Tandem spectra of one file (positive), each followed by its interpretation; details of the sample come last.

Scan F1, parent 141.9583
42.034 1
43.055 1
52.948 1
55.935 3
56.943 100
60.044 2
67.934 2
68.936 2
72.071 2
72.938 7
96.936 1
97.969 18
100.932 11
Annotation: Reads as inorganic or metal-containing ion. (p = 0.80).

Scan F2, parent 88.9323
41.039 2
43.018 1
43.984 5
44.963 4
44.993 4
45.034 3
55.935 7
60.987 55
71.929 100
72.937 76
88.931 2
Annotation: Reads as inorganic or metal-containing ion. (p = 0.80).

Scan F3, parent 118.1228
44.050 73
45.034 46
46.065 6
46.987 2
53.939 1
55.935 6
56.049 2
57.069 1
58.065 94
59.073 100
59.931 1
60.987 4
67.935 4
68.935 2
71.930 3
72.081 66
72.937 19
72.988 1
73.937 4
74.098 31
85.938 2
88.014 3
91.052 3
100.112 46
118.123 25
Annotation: Likely N,N-Diethylethanolamine, CCN(CC)CCO (C6H15NO, [M+H]+). (p = 0.80).
Peaks:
- 118.123: precursor
- 100.112: C6H14N+
- 72.081: C4H10N+
- 58.065: C3H8N+
- 46.065: C2H8N+
- 45.034: C2H5O+
- 44.050: C2H6N+
Possible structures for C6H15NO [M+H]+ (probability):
- N,N-Diethylethanolamine, CCN(CC)CCO, p=80%
- not listed, p=20%

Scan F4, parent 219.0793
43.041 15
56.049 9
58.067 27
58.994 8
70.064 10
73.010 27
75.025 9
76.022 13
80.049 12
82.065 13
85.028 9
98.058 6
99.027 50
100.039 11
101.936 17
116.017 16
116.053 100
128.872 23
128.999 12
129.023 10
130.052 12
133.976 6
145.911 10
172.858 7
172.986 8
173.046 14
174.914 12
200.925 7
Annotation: Likely formula C8H14N2O3S ([M+H]+, ion C8H15N2O3S+). (p = 0.79).
Peaks:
- 130.052: C8H6N2+•
- 128.999: C5H5O2S+
- 116.053: C5H10NS+
- 100.039: C4H6NO2+
- 99.027: C5H7S+
- 85.028: C4H5O2+
- 82.065: C5H8N+
- 80.049: C5H6N+
- 76.022: C2H6NS+
- 75.025: C3H7S+
- 73.010: C3H5S+
- 70.064: C4H8N+
- 58.994: C2H3S+
- 56.049: C3H6N+

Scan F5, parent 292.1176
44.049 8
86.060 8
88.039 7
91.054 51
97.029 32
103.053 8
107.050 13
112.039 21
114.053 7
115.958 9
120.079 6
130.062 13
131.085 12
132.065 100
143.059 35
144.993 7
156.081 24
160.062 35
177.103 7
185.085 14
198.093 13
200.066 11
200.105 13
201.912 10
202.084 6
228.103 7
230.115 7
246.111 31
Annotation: Precursor loses CH2O2 to 246.111. Fragments with one fitting formula: 156.081 C11H10N+, 132.065 C5H10NO3+, 131.085 C10H11+, 112.039 C5H6NO2+, 103.053 C8H7+, 97.029 C5H5O2+, 91.054 C7H7+, 88.039 C3H6NO2+, 86.060 C4H8NO+, 44.049 C2H6N+. No formula scored well. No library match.

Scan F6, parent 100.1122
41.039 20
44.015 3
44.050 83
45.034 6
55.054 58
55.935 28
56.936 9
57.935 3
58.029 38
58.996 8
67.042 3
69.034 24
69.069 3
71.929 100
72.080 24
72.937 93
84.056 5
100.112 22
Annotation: Likely formula C6H13N ([M+H]+, ion C6H14N+). Much of the strong signal is not assigned to this ion.

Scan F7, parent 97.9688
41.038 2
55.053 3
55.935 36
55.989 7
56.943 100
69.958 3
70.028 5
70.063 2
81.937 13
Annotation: Reads as inorganic or metal-containing ion. (p = 0.80).

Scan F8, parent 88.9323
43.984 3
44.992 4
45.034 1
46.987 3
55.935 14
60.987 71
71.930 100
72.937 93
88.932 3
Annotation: Reads as inorganic or metal-containing ion. (p = 0.80).

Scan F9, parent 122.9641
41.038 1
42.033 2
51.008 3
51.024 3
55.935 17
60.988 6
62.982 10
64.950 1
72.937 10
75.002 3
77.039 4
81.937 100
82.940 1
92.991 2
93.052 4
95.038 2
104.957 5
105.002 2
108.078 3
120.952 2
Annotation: Reads as inorganic or metal-containing ion. (p = 0.80).

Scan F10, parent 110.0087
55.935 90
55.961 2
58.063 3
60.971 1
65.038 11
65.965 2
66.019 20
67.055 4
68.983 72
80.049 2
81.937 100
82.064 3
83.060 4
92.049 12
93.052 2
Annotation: Reads as inorganic or metal-containing ion. (p = 0.80).

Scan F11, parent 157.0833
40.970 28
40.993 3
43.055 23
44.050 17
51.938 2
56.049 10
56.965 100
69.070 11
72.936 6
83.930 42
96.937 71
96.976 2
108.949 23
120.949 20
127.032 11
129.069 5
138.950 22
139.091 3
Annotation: Fragments with one fitting formula: 43.055 C3H7+. No formula scored well. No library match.

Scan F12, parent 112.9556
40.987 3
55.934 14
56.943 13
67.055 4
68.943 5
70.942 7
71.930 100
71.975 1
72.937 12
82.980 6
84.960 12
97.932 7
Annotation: Reads as inorganic or metal-containing ion. (p = 0.80).

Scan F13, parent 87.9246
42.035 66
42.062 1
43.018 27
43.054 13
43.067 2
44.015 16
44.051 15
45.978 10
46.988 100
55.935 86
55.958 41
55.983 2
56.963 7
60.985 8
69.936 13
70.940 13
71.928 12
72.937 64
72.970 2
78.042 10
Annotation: Reads as inorganic or metal-containing ion. (p = 0.80).

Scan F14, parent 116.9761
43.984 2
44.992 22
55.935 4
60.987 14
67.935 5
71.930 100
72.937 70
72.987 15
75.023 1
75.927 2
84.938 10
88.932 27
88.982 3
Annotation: Reads as inorganic or metal-containing ion. (p = 0.80).

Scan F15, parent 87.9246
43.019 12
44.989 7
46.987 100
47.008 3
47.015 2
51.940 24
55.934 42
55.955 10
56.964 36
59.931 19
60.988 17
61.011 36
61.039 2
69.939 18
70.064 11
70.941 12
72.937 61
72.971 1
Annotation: Reads as inorganic or metal-containing ion. (p = 0.80).

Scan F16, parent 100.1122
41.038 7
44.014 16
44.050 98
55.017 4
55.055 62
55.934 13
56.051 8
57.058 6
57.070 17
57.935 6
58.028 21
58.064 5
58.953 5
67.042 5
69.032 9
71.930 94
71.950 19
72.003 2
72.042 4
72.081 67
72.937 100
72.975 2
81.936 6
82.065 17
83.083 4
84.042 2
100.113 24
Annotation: Likely formula C6H13N ([M+H]+, ion C6H14N+).

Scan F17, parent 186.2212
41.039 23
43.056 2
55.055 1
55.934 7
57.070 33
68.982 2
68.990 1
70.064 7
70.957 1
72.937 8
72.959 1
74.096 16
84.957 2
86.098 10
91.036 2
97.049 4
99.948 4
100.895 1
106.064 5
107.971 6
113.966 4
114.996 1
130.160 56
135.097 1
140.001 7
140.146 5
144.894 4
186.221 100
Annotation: Tentative composition C12H28N+. The call may need more than this one scan. (p = 0.80).
Peaks:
- 186.221: precursor
- 130.160: C8H20N+
- 74.096: C4H12N+
- 57.070: C4H9+
- 41.039: C3H5+

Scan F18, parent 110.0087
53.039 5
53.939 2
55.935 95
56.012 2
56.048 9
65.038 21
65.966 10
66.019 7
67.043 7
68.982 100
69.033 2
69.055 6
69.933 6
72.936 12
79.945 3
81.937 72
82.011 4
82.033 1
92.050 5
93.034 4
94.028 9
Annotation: Reads as inorganic or metal-containing ion. (p = 0.80).

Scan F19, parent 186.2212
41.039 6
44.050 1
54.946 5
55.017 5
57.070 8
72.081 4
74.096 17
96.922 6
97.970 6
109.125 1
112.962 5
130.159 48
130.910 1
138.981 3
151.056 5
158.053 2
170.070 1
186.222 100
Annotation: Tentative composition C12H28N+. The call may need more than this one scan. (p = 0.84).
Peaks:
- 186.222: precursor
- 130.159: C8H20N+
- 74.096: C4H12N+
- 72.081: C4H10N+
- 57.070: C4H9+
- 41.039: C3H5+

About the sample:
Species: Homo sapiens
MS platform: 6545 Q-TOF LC/MS
Title: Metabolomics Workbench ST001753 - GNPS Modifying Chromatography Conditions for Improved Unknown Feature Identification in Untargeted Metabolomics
Keywords: GNPS
Accession: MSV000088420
